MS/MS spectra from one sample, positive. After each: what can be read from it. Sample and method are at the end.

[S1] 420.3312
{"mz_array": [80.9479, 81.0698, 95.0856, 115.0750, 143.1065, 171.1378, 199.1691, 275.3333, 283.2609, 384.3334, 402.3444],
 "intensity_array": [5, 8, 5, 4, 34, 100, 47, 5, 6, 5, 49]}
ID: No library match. No confident formula. By mass alone: 171.1378 C10H19O2+, 143.1065 C8H15O2+, 81.0698 C6H9+. Elutes at 6.6 min.

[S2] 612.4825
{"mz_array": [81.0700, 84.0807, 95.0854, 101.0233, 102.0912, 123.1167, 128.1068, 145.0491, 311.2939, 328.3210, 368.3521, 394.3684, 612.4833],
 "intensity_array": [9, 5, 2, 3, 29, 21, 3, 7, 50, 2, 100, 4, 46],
 "ion": ["C6H9+", "C5H10N+", "", "", "C5H12NO+", "C9H15+", "", "C6H9O4+", "C20H39O2+", "", "C23H46NO2+", "C25H48NO2+", "C35H66NO7+ precursor"]}
ID: Best ion formula, uncertain: C35H66NO7+. Estimated probability 0.62. Elutes at 6.5 min.
Chance of each structure for C35H65NO7 [M+H]+: 20% CCCCCCCCCCCCCCCCCC(=O)OCCN1C(C)(C)CC(OC(=O)CCC(=O)OCCO)CC1(C)C (in silico) | 80% other

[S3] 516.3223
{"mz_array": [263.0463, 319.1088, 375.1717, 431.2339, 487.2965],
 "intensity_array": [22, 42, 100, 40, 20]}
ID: Best ion formula, uncertain: C32H42N3O3+. This scan alone may not settle the call. Elutes at 6.0 min.

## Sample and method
Sample origin: Homo sapiens
Instrument: Q Exactive
Study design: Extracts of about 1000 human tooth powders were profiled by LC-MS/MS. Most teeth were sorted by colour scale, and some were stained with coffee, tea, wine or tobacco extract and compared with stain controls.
Extract: methanol-water (1:1)
Clinical group: no disease reported
Method: C18 reverse phase, ESI positive, Q Exactive
Material: tooth powder
Data set: phase2 1000 teeth
